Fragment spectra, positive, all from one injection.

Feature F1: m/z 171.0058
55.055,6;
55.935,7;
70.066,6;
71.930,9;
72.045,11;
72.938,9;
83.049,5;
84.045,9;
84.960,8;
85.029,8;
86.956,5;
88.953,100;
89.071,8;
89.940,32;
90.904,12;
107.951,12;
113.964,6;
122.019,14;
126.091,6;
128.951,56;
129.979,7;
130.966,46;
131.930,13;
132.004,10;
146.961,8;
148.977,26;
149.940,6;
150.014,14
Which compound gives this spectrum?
Unassigned. Retention time: 6.3 min.

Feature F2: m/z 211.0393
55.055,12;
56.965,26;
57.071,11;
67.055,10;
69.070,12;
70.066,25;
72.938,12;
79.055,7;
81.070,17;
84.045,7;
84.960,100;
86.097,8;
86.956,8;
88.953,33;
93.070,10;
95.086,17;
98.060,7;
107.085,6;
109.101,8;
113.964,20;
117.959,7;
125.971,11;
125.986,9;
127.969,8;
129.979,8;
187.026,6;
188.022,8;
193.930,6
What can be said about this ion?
By mass alone: 84.045 C4H6NO+, 70.066 C4H8N+, 69.070 C5H9+, 67.055 C5H7+, 57.071 C4H9+, 55.055 C4H7+. Commonly read as 70.066 (proline immonium), though other structures fit. Retention time: 6.3 min.

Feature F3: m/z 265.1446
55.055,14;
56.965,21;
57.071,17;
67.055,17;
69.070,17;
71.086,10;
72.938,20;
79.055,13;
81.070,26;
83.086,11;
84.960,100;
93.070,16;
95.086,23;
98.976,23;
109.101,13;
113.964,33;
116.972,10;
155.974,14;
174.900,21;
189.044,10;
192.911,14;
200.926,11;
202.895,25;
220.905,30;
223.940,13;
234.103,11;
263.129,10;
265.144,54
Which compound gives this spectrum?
Best ion formula, uncertain: C15H21O4+. The call may need more than this one scan. Much of the strong signal is not assigned to this ion. Retention time: 6.3 min.

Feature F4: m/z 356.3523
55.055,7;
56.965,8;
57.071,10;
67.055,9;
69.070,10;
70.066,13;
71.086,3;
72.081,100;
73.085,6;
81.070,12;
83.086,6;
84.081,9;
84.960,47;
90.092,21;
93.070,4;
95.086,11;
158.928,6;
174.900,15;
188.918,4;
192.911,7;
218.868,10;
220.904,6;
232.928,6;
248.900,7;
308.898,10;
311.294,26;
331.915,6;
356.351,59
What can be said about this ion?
By mass alone: 95.086 C7H11+, 90.092 C4H12NO+, 84.081 C5H10N+, 83.086 C6H11+, 81.070 C6H9+, 72.081 C4H10N+, 70.066 C4H8N+, 69.070 C5H9+, 67.055 C5H7+, 57.071 C4H9+, 55.055 C4H7+. Retention time: 6.3 min.

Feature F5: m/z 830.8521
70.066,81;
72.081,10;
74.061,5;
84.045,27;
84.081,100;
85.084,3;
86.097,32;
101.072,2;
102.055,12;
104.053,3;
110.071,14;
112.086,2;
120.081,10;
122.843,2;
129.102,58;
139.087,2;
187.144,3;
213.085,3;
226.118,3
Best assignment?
By mass alone: 120.081 C8H10N+, 110.071 C5H8N3+, 102.055 C4H8NO2+, 86.097 C5H12N+, 84.081 C5H10N+, 84.045 C4H6NO+, 72.081 C4H10N+, 70.066 C4H8N+. Commonly read as 86.097 (leucine or isoleucine immonium), 84.081 (lysine or pipecolate immonium), 84.045 (glutamate or glutamine fragment), though other structures fit. Retention time: 6.3 min.

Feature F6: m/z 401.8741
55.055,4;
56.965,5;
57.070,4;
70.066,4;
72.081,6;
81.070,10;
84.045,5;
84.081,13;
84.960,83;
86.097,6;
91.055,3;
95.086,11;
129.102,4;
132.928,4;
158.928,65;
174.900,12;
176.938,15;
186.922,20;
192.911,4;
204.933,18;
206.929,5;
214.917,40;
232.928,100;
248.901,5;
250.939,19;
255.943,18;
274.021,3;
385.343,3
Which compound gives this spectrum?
Likely inorganic or metal-containing ion. Confidence 0.80. Retention time: 6.3 min.

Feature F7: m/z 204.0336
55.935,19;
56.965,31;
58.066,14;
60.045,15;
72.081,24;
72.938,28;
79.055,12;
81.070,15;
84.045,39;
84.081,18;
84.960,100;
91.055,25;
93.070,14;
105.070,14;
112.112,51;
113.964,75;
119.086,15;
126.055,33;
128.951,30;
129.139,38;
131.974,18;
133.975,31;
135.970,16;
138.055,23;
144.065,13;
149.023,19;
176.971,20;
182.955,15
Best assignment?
By mass alone: 144.065 C6H10NO3+, 84.081 C5H10N+, 84.045 C4H6NO+, 81.070 C6H9+, 79.055 C6H7+, 60.045 C2H6NO+, 58.066 C3H8N+. Commonly read as 84.081 (lysine or pipecolate immonium), 84.045 (glutamate or glutamine fragment), though other structures fit. Retention time: 6.4 min.

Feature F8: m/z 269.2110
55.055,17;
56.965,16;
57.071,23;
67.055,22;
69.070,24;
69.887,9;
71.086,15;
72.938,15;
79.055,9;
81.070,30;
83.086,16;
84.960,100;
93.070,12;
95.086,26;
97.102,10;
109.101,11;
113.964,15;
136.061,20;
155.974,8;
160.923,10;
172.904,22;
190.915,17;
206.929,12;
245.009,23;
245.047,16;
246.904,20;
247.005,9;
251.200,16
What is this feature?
Composition C16H29O3+; not identified further. Much of the strong signal is not assigned to this ion. Retention time: 6.4 min.

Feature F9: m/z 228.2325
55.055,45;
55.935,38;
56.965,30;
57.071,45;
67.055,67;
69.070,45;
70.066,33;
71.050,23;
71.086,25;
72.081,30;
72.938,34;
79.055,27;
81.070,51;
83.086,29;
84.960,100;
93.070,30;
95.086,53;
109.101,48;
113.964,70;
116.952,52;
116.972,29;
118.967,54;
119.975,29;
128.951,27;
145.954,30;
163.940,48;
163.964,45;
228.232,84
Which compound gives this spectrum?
Best ion formula, uncertain: C14H30NO+. Retention time: 6.4 min.

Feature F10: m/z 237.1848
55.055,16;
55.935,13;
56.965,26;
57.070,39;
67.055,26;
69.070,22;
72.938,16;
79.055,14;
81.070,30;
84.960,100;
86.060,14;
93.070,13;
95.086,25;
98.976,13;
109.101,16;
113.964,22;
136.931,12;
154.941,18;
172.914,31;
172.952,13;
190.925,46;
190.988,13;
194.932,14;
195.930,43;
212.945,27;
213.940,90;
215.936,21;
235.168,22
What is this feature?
Ion C15H25O2+, likely [M+H]+ of C15H24O2; structure open. Much of the strong signal is not assigned to this ion. Retention time: 6.4 min.

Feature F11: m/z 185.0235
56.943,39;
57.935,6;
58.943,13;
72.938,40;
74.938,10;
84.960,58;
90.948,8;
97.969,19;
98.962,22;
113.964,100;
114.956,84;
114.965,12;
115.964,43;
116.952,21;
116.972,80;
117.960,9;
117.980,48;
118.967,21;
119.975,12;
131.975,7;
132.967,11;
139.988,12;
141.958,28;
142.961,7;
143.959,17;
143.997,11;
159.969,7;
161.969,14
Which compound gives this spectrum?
Likely inorganic or metal-containing ion. Confidence 0.80. Retention time: 6.4 min.

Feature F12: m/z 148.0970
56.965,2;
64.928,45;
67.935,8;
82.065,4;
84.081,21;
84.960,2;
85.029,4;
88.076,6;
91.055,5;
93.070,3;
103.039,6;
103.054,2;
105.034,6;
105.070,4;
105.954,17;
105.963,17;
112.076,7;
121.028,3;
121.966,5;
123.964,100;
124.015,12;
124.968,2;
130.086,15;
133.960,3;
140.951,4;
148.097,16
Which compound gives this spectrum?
Composition C6H14NO3+; not identified further. Much of the strong signal is not assigned to this ion. Retention time: 6.5 min.

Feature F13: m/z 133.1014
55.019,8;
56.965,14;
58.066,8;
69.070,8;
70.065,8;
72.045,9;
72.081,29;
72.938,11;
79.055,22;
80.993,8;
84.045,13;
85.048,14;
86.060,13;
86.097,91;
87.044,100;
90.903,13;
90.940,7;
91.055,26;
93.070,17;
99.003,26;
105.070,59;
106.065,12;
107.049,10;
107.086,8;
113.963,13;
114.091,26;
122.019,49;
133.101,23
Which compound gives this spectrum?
Neutral losses: C2H4 to 105.070, C3H6 to 91.055. By mass alone: 107.086 C8H11+, 105.070 C8H9+, 93.070 C7H9+, 91.055 C7H7+, 79.055 C6H7+. Commonly read as 91.055 (benzyl or tropylium), though other structures fit. Retention time: 6.7 min.

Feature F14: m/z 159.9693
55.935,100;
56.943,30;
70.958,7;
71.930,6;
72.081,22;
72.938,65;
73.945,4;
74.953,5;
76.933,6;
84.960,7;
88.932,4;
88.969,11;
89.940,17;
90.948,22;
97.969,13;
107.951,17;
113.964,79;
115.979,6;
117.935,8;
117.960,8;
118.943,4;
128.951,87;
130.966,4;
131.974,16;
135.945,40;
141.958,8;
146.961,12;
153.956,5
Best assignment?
Likely inorganic or metal-containing ion. Confidence 0.80. Retention time: 6.8 min.

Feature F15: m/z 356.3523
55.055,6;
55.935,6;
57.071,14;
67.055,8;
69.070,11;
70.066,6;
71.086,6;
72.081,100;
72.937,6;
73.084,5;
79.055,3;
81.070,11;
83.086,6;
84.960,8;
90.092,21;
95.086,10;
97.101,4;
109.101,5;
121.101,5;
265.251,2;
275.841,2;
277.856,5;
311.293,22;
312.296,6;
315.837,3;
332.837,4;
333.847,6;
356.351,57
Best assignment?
Ion C22H46NO2+, likely [M+H]+ of C22H45NO2; structure open. Confidence 0.80. Retention time: 6.8 min.
Peaks:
  55.055 C4H7+
  57.071 C4H9+
  67.055 C5H7+
  69.070 C5H9+
  70.066 C4H8N+
  71.086 C5H11+
  72.081 C4H10N+
  81.070 C6H9+
  83.086 C6H11+
  90.092 C4H12NO+
  95.086 C7H11+
  97.101 C7H13+
  109.101 C8H13+
  121.101 C9H13+
  356.351 precursor

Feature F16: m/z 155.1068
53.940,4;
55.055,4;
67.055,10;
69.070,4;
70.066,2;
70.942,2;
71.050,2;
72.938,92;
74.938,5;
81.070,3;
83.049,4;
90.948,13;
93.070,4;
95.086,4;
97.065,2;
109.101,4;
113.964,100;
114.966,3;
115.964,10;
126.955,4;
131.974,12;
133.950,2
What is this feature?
Ion C9H15O2+, likely [M+H]+ of C9H14O2; structure open. Much of the strong signal is not assigned to this ion. Retention time: 6.8 min.

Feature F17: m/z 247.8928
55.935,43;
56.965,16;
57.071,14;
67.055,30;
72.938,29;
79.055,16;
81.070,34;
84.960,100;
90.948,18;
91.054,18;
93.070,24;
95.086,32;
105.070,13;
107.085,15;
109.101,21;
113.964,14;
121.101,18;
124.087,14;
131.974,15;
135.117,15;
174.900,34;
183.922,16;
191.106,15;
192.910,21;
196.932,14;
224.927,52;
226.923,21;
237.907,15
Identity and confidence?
Unknown. Retention time: 6.8 min.

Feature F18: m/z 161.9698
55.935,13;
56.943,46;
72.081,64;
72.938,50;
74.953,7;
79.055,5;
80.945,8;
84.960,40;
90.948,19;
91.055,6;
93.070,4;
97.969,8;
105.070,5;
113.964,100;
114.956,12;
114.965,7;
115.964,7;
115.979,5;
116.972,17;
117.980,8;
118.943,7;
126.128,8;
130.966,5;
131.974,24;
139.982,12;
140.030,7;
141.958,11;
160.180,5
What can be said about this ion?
Likely inorganic or metal-containing ion. Confidence 0.80. Retention time: 6.8 min.

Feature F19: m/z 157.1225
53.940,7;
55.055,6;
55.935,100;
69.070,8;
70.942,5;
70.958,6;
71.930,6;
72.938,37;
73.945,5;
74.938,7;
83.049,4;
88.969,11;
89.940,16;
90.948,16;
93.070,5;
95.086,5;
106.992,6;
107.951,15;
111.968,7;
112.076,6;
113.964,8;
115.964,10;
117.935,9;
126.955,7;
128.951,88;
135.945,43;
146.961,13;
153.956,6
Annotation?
Best ion formula, uncertain: C9H17O2+. The call may need more than this one scan. Much of the strong signal is not assigned to this ion. Retention time: 6.9 min.

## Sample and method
Mass spectrometer: Q Exactive Plus
Study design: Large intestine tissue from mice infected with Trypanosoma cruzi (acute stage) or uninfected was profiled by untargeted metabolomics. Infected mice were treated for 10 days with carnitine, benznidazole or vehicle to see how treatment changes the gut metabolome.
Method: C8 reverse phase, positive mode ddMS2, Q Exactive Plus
Run type: standard
Data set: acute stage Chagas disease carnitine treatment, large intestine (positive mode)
